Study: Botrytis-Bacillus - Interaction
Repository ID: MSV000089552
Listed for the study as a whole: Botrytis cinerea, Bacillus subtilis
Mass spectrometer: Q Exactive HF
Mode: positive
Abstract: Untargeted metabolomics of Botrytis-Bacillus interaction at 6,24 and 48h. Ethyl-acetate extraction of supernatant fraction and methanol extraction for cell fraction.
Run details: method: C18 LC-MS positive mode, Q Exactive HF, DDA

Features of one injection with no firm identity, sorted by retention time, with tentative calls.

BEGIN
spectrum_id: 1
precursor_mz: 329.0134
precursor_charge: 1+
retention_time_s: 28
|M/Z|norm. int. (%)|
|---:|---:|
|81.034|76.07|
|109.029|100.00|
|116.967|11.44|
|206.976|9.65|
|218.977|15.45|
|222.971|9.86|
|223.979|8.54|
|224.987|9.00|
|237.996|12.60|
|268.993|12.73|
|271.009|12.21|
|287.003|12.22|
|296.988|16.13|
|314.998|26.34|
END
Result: Precursor loses CH4O to 296.988, C2H2O to 287.003, C2H4O2 to 268.993. Fragments with one fitting formula: 109.029 C6H5O2+, 81.034 C5H5O+.

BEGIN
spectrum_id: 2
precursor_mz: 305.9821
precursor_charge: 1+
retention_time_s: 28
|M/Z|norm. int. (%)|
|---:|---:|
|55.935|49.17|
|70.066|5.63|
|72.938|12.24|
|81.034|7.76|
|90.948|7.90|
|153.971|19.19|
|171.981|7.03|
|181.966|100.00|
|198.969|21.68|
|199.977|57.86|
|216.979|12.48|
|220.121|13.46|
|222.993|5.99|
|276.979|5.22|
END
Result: Reads as inorganic or metal-containing ion. Estimated probability 0.80.

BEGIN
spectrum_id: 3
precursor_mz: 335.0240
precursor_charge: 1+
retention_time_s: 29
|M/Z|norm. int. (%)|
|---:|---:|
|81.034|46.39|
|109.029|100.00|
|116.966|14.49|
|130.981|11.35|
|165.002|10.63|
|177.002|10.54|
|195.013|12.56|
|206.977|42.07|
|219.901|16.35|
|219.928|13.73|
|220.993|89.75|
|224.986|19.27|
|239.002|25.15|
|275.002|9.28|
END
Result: Fragments with one fitting formula: 109.029 C6H5O2+, 81.034 C5H5O+.

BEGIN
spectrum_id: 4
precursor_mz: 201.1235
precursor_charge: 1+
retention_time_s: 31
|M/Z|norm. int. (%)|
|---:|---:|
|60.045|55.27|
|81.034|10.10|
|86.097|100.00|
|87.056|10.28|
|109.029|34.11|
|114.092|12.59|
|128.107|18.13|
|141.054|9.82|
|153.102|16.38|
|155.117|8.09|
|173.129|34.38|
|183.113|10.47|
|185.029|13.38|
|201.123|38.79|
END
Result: C9H17N2O3+; most likely C9H16N2O3 as [M+H]+. No structure assigned. Likely class: Carboxylic acids and derivatives. Estimated probability 0.87.
Chance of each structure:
  30% CC(C)CC1N=C(O)C(CO)N=C1O as [M+H]+
  14% Cyclo-(Ile-Ser), CCC(C)C1NC(=O)C(CO)NC1=O as [M+H]+
  5% Serylleucine, CC(C)CC(NC(=O)C(N)CO)C(=O)O as [M+H-H2O]+
  51% other

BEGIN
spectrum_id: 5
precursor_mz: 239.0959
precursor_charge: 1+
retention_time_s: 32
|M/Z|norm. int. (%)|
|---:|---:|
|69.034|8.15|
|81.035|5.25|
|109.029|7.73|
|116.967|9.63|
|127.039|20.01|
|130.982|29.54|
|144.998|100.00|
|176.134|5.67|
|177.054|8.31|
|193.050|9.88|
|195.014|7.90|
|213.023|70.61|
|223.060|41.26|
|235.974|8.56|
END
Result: Fragments with one fitting formula: 69.034 C4H5O+.

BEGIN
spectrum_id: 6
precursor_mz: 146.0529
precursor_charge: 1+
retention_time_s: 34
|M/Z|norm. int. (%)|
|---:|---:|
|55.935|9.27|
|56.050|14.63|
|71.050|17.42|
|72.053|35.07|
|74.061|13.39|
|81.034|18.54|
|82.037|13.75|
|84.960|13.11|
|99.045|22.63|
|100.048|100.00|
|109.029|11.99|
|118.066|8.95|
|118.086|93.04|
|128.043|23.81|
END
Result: Composition C6H9O4+; not identified further. What was isolated is the M+1 isotope of that ion.

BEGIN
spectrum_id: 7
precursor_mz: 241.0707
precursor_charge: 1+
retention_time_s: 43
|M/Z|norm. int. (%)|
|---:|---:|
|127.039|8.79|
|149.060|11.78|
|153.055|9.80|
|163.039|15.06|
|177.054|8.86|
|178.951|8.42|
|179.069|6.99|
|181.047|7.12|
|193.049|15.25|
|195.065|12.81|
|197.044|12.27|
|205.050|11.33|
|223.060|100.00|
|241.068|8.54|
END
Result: C11H13O6+; most likely C11H12O6 as [M+H]+. No structure assigned. Estimated probability 0.85.

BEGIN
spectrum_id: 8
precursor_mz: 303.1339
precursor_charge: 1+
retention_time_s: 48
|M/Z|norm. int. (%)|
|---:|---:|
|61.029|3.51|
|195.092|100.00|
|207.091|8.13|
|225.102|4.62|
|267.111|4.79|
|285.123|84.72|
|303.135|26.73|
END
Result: [M+H]+ of C16H18N2O4; best candidate, uncertain: Aspergillspin B, OCC(O)C(O)CC(O)c1nccc2c1[nH]c1ccccc12. Estimated probability 0.54.
Chance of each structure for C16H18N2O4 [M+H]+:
  54% Aspergillspin B, OCC(O)C(O)CC(O)c1nccc2c1[nH]c1ccccc12
  46% other

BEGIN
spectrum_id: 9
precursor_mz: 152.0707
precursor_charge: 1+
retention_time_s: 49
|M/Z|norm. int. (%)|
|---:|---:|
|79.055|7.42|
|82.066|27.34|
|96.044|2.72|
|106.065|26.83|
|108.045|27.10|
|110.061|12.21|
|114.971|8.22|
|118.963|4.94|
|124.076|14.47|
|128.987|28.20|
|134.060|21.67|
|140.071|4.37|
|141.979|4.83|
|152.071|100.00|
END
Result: Composition C8H10NO2+; not identified further. May be an in-source fragment. Estimated probability 1.00.

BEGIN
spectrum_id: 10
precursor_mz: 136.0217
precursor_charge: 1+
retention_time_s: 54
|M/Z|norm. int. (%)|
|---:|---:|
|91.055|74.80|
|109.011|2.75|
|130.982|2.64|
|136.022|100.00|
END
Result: Tentative composition C7H6NS+.

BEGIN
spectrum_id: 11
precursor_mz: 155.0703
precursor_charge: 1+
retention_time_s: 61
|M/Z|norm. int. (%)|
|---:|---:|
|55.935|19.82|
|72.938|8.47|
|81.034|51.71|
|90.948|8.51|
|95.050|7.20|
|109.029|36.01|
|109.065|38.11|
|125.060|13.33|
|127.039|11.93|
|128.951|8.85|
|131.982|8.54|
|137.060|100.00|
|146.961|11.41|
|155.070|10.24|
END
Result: C8H11O3+; most likely C8H10O3 as [M+H]+. No structure assigned. Estimated probability 0.89.

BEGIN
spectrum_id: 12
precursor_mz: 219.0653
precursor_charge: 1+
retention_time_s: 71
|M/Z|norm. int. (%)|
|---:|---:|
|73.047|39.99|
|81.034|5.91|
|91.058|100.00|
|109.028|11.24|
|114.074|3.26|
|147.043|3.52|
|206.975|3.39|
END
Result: Composition C12H11O4+; not identified further. This scan alone may not settle the call. Much of the strong signal is not assigned to this ion.

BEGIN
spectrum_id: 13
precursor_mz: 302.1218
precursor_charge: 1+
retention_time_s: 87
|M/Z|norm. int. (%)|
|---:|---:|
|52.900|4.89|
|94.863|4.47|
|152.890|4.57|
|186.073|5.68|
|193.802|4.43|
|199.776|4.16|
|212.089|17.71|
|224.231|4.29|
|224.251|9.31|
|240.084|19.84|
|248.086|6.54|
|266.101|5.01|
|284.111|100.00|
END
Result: Tentative composition C16H17N2O4+. What was isolated is the M+1 isotope of that ion.

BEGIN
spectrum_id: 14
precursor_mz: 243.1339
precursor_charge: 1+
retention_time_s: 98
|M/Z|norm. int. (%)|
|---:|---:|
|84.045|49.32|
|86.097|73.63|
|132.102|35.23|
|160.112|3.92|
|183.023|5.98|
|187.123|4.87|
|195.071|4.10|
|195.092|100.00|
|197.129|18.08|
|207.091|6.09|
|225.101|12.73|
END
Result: C11H19N2O4+; most likely C11H18N2O4 as [M+H]+. No structure assigned. Likely class: Carboxylic acids and derivatives. Estimated probability 0.90.
Chance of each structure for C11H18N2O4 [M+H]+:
  13% Pyroglutamylleucine, CC(C)CC(NC(=O)C1CCC(=O)N1)C(=O)O
  4% PyroglutamylIsoleucine, CCC(C)C(NC(=O)C1CCC(=O)N1)C(=O)O
  3% CC=C(NC=O)C(=O)NC(CC(C)C)C(=O)O (in silico)
  80% other

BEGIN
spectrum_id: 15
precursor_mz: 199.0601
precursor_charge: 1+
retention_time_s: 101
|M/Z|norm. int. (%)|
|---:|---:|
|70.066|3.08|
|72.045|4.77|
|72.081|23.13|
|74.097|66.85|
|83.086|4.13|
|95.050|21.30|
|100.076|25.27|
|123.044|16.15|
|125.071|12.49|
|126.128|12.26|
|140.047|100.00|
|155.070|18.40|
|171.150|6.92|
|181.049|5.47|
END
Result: Likely Syringic acid, COc1cc(C(=O)O)cc(OC)c1O (C9H10O5, [M+H]+). Likely class: Benzene and substituted derivatives. Estimated probability 0.75.
Chance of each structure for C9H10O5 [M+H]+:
  75% Syringic acid, COc1cc(C(=O)O)cc(OC)c1O
  5% 3-Hydroxy-4,5-dimethoxybenzoic acid, COc1cc(C(=O)O)cc(O)c1OC
  20% other
